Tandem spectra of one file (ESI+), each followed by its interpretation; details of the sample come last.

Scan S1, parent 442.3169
361.274 100 C23H37O3+ (CH7NO3 lost)
389.270 80 C24H37O4+ (2 H2O + NH3 lost)
343.264 48 C23H35O2+ (CH9NO4 lost)
371.259 48 C24H35O3+ (H9NO3 lost)
379.285 42 C23H39O4+ (CH5NO2 lost)
151.112 32
407.282 29
251.201 23 C16H27O2+
233.190 23 C16H25O+
123.117 23
425.291 21 C24H41O6+ (NH3 lost)
261.185 18
411.027 18
353.248 16 C24H33O2+ (H11NO4 lost)
113.060 16 C6H9O2+
279.196 14 C17H27O3+
325.252 14 C23H33O+
290.183 13
424.277 13
262.188 12
83.086 11 C6H11+
379.000 11
195.138 11 C12H19O2+
129.091 11 C7H13O2+
333.280 10 C22H37O2+
109.101 10 C8H13+
219.139 8 C14H19O2+
177.128 8 C12H17O+
315.267 8
121.101 8
147.117 7 C11H15+
197.117 7 C11H17O3+
243.175 7 C17H23O+
191.143 6 C13H19O+
196.142 6
346.974 6
Assignment: Ion C24H44NO6+, likely [M+NH4]+ of C24H40O6; structure open. Eluted at 9.7 min.
Ranked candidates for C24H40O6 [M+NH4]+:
- CC(C)(CCCC1CCC(C=CC2CCC(CCCC(C)(C)C(=O)O)O2)O1)C(=O)O 8%
- muqubilone, CC(=O)CCCC(C)(C)C(=O)CCC(C)=CCCC1(C)CCC(C(C)C(=O)O)OO1 5%
- not listed 87%

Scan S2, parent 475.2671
475.268 100 C25H40NaO7+ (precursor)
192.112 24
143.107 21 C8H15O2+
377.194 12 C19H30NaO6+ (C6H10O lost)
310.138 11
144.110 11
136.050 10
205.120 10 C11H18NaO2+
121.063 8 C6H10NaO+
278.149 7
191.104 6 C10H16NaO2+
83.086 5 C6H11+
458.284 4
194.092 3
330.215 3
222.087 3
302.220 3
376.222 3 C20H33NaO5+•
111.081 3 C7H11O+
254.076 2
348.227 2
135.042 2 C6H8NaO2+
96.018 2
207.100 2 C10H16NaO3+
84.089 2
99.044 2 C5H7O2+
209.079 2 C9H14NaO4+
284.210 2
168.040 2
358.212 2
87.044 1 C4H7O2+
279.161 1
99.081 1 C6H11O+
112.084 1
426.260 1
312.204 1
Assignment: Ion C25H40NaO7+, likely [M+Na]+ of C25H40O7; structure open. Another ion of the same compound would help confirm this. Eluted at 9.8 min.

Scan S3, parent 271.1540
193.159 100 C13H21O+ (CH2O4 lost)
99.080 83 C6H11O+
83.086 60 C6H11+
87.044 54 C4H7O2+
221.154 52
271.154 50 C14H23O5+ (precursor)
175.148 38 C13H19+ (CH4O5 lost)
81.070 35 C6H9+
113.060 30 C6H9O2+
143.107 27 C8H15O2+
257.175 24
135.117 23
137.133 18 C10H17+
211.169 15
151.112 12
111.080 11 C7H11O+
121.101 11
133.101 10 C10H13+
185.118 10 C10H17O3+ (C4H6O2 lost)
109.101 8 C8H13+
137.096 8 C9H13O+
129.091 8 C7H13O2+
117.055 7 C5H9O3+
123.117 7
79.054 6 C6H7+
119.086 6 C9H11+
169.122 5 C10H17O2+
95.086 5 C7H11+
203.143 5
147.117 5 C11H15+
253.179 5
165.164 5 C12H21+
239.164 4
197.144 4
155.106 3
225.185 3
Assignment: Ion formula probably C14H23O5+. Eluted at 9.8 min.
Ranked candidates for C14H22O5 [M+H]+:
- C=C(C)C(=O)OCC(CC)(CO)COC(=O)C(=C)C 13%
- C=C(C)C(=O)OCCC(C)(O)CCOC(=O)C(=C)C 4%
- C=C(C)C(=O)OC(C)COCC(C)OC(=O)C(=C)C 4%
- not listed 79%

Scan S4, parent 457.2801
301.216 100
329.211 75 C21H29O3+
375.217 64 C22H31O5+ (C2H10O3 lost)
347.222 55 C21H31O4+
319.227 45 C20H31O3+
283.206 30
311.200 25 C21H27O2+
151.112 23
393.227 22 C22H33O6+ (C2H8O2 lost)
357.206 18 C22H29O4+
273.221 18 C19H29O+
149.096 16 C10H13O+
137.096 14 C9H13O+
351.253 13 C21H35O4+
379.248 12 C22H35O5+ (C2H6O3 lost)
245.190 11 C17H25O+
147.117 11 C11H15+
361.237 10 C22H33O4+ (C2H8O4 lost)
133.101 9 C10H13+
121.101 9
255.211 8
107.086 8 C8H11+
123.117 7
191.143 7 C13H19O+
173.133 7 C13H17+
109.101 7 C8H13+
365.233 6 C21H33O5+ (C3H8O3 lost)
193.122 6 C12H17O2+
333.242 6 C21H33O3+
217.159 6 C15H21O+
245.154 6 C16H21O2+
209.154 6 C13H21O2+
83.086 6 C6H11+
339.197 6 C22H27O3+
175.112 5 C12H15O+
179.107 5 C11H15O2+
Assignment: Ion formula probably C24H41O8+. Eluted at 9.9 min.

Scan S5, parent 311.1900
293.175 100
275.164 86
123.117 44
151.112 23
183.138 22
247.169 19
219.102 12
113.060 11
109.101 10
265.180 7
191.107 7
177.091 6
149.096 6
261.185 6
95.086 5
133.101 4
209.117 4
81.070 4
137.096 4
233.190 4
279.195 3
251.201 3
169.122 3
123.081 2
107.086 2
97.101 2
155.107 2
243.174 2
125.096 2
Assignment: Small ions: 149.096 C10H13O+, 109.101 C8H13+. Eluted at 10.0 min.

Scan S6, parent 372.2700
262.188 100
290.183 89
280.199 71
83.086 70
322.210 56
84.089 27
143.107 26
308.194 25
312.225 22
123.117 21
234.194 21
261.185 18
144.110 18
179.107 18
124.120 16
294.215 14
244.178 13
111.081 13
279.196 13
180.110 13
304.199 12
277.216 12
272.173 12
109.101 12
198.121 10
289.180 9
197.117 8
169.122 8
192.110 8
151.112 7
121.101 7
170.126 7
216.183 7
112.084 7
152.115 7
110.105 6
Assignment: Small ions: 169.122 C10H17O2+, 143.107 C8H15O2+, 111.081 C7H11O+, 109.101 C8H13+, 83.086 C6H11+. Eluted at 10.0 min.

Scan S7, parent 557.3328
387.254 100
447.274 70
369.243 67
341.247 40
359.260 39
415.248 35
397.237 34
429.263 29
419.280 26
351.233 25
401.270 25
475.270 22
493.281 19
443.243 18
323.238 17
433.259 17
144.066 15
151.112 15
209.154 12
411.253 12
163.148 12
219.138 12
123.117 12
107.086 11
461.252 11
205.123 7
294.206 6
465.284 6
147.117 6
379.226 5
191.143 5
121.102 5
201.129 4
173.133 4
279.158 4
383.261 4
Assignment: Small ions: 163.148 C12H19+, 147.117 C11H15+, 144.066 C6H10NO3+, 107.086 C8H11+. Eluted at 10.1 min.

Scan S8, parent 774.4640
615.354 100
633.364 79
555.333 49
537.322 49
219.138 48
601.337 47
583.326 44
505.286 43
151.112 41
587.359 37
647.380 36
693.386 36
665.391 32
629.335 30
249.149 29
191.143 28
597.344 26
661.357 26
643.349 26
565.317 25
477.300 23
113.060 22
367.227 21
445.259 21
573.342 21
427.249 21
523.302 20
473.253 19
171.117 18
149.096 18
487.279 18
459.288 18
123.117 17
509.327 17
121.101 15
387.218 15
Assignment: Small ions: 171.117 C13H15+, 149.096 C10H13O+, 113.060 C6H9O2+. Eluted at 10.2 min.

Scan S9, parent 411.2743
219.138 100 C14H19O2+
191.143 90 C13H19O+
113.060 63 C6H9O2+
123.117 56
151.112 53
251.164 47 C15H23O3+
135.117 42
329.211 36 C21H29O3+ (C2H10O3 lost)
347.222 36 C21H31O4+ (C2H8O2 lost)
301.216 33 C20H29O2+
173.133 29 C13H17+
379.248 24 C22H35O5+ (CH4O lost)
220.142 21
256.162 20
223.169 18 C14H23O2+
163.148 18 C12H19+
183.138 18 C11H19O2+
283.208 18
237.148 17 C14H21O3+
133.101 16 C10H13+
192.147 15
169.122 15 C10H17O2+
121.101 15
361.237 15 C22H33O4+ (CH6O2 lost)
109.101 14 C8H13+
319.227 14 C20H31O3+ (C3H8O3 lost)
209.154 13 C13H21O2+
179.107 12 C11H15O2+
95.086 11 C7H11+
147.117 11 C11H15+
177.127 10 C12H17O+
107.086 10 C8H11+
135.080 10 C9H11O+
205.122 10 C13H17O2+
311.200 10 C21H27O2+
114.063 9
Assignment: Ion formula probably C23H39O6+. Eluted at 10.2 min.

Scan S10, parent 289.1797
194.162 100
289.180 89 C18H25O3+ (precursor)
139.076 80 C8H11O2+
222.158 78
85.065 75 C5H9O+
243.175 73 C17H23O+ (CH2O2 lost)
191.143 68 C13H19O+ (C5H6O2 lost)
258.178 68
261.185 49 C17H25O2+ (CO lost)
151.112 47
271.170 42 C18H23O2+ (H2O lost)
173.133 41 C13H17+
176.152 38
83.086 37 C6H11+
240.168 34
133.101 31 C10H13+
135.117 31
271.203 30
161.133 28 C12H17+
173.097 28 C12H13O+
121.101 27
159.117 26 C12H15+
201.127 25 C14H17O+ (C4H8O2 lost)
151.076 25 C9H11O2+
179.143 24 C12H19O+
109.101 24 C8H13+
187.148 24 C14H19+
149.096 23 C10H13O+
272.193 23
247.205 22
137.132 22 C10H17+
191.107 22 C12H15O2+ (C6H10O lost)
215.144 21 C15H19O+ (C3H6O2 lost)
212.173 21
107.085 20 C8H11+
109.065 19 C7H9O+
Assignment: Composition C18H25O3+; not identified further. Eluted at 10.2 min.
Ranked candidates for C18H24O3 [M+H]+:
- Hynapene B, CC1=C(C=CC=CC(=O)O)C2C(C)CC(C)CC2CC1=O 22%
- Hynapene C, CC1CC(C)C2C(=O)C(C)(C=CC=CC(=O)O)C=CC2C1 13%
- not listed 65%

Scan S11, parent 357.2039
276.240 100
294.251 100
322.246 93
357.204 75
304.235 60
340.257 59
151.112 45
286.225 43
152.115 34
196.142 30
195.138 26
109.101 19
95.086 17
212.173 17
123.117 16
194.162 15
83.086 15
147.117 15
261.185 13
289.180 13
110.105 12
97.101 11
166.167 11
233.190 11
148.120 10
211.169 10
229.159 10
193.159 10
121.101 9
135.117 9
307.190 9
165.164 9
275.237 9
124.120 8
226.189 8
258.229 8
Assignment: Composition C20H30NaO4+; not identified further. Another ion of the same compound would help confirm this. Much of the strong signal is not assigned to this ion. Eluted at 10.3 min.

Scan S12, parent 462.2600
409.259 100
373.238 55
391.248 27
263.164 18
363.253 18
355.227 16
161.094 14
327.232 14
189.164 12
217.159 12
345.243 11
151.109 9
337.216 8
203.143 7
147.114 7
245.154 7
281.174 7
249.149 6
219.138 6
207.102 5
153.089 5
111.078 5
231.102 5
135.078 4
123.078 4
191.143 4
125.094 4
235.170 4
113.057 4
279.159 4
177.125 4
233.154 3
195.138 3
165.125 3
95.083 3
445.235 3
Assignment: Candidate ion formulas, none certain: C24H36N3O6+ 0.72. If right, neutral C24H35N3O6, [M+H]+. Assuming C24H36N3O6+: fragment formulas: 391.248 C23H35O5+, 373.238 C23H33O4+, 363.253 C22H35O4+, 355.227 C23H31O3+, 345.243 C22H33O3+, 337.216 C23H29O2+, 327.232 C22H31O2+, 281.174 C16H25O4+, 263.164 C16H23O3+, 249.149 C15H21O3+, 245.154 C16H21O2+, 231.102 C14H15O3+, 219.138 C14H19O2+, 217.159 C15H21O+, 207.102 C12H15O3+, 203.143 C14H19O+, 189.164 C14H21+. Eluted at 10.3 min.

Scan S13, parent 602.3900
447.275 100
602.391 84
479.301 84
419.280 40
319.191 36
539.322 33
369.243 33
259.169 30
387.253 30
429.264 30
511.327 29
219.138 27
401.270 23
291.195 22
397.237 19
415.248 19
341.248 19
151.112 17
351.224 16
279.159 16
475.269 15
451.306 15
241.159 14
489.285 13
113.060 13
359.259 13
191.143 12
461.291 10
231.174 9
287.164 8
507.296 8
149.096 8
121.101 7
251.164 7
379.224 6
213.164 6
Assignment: Neutral losses: C3H9NO2 to 511.327. Small ions: 149.096 C10H13O+, 113.060 C6H9O2+. Eluted at 10.4 min.

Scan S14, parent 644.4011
99.081 100 C6H11O+
185.117 95 C10H17O3+
101.060 89 C5H9O2+
595.348 62 C32H51O10+ (CH7NO lost)
301.216 47 C20H29O2+
329.211 44 C21H29O3+
375.217 42
81.070 36 C6H9+
87.044 36 C4H7O2+
531.296 26 C30H43O8+
347.222 26 C21H31O4+
609.364 25 C33H53O10+ (H2O + NH3 lost)
199.133 22 C11H19O3+
393.228 18 C22H33O6+
503.302 17
411.239 15 C22H35O7+
319.227 14 C20H31O3+
627.375 13 C33H55O11+ (NH3 lost)
311.201 13 C21H27O2+
151.112 13
283.205 12 C20H27O+
577.337 11 C32H49O9+ (CH9NO2 lost)
425.269 11
471.277 10
443.283 9
357.206 9
453.267 8
523.328 8 C29H47O8+
119.070 7 C5H11O3+
149.096 7 C10H13O+
407.256 7
273.221 7 C19H29O+
79.055 6 C6H7+
447.349 6 C28H47O4+
485.294 5
147.117 5 C11H15+
Assignment: Ion C33H58NO11+, likely [M+NH4]+ of C33H54O11; structure open. Eluted at 10.4 min.
Ranked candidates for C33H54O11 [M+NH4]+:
- CC(C)(O)CCC(OC1CC(O)C(O)C(CO)O1)C(C)(O)C1CCC2(O)C3=CC(=O)C4CC(O)C(O)CC4(C)C3CCC12C 18%
- CC(C)(O)CCC(O)C(C)(O)C1CCC2(O)C3=CC(=O)C4CC(OC5CC(O)C(O)C(CO)O5)C(O)CC4(C)C3CCC12C 9%
- Cotylenin F, COCC1OC(OC2C3=C(C(C)C)CCC3(C)C=C3C(CCC3(O)COC)C(C)C2O)C(O)C(O)C1OC(C)(CO)C1CO1 8%
- CC(C)(O)CCC(O)C(C)(O)C1CCC2(O)C3=CC(=O)C4CC(OC5OC(CO)C(O)C(O)C5O)CCC4(C)C3CCC12C 4%
- not listed 61%

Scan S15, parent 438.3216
393.264 100 C23H37O5+ (C2H7N lost)
375.253 53 C23H35O4+ (C2H9NO lost)
347.258 47 C22H35O3+ (C3H9NO2 lost)
335.222 42 C20H31O4+
189.164 35 C14H21+
123.080 32 C8H11O+
233.154 30 C15H21O2+
279.159 25 C16H23O4+
261.148 24
251.164 19 C15H23O3+
339.232 18 C23H31O2+ (C2H13NO3 lost)
229.159 18 C16H21O+
95.086 17 C7H11+
83.049 16 C5H7O+
317.211 15
357.243 15 C23H33O3+ (C2H11NO2 lost)
97.101 12 C7H13+
219.138 12 C14H19O2+
191.107 11 C12H15O2+
113.060 11 C6H9O2+
237.148 11 C14H21O3+
151.112 10
191.143 9 C13H19O+
179.143 9 C12H19O+
247.169 9 C16H23O2+
173.096 9 C12H13O+
329.248 8 C22H33O2+
215.143 8 C15H19O+
201.164 7 C15H21+
147.117 7 C11H15+
119.086 7 C9H11+
151.075 7 C9H11O2+
205.159 6 C14H21O+
311.237 5 C22H31O+
269.175 5 C15H25O4+
163.112 5 C11H15O+
Assignment: Ion formula probably C25H44NO5+. Eluted at 10.5 min.

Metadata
Source given for the study: environmental samples
MS platform: Q Exactive
Preparation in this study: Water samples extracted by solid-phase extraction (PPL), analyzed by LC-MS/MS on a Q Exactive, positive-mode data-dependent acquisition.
Extract: solid-phase extraction (PPL)
Setting: coral reef, Moorea
Material: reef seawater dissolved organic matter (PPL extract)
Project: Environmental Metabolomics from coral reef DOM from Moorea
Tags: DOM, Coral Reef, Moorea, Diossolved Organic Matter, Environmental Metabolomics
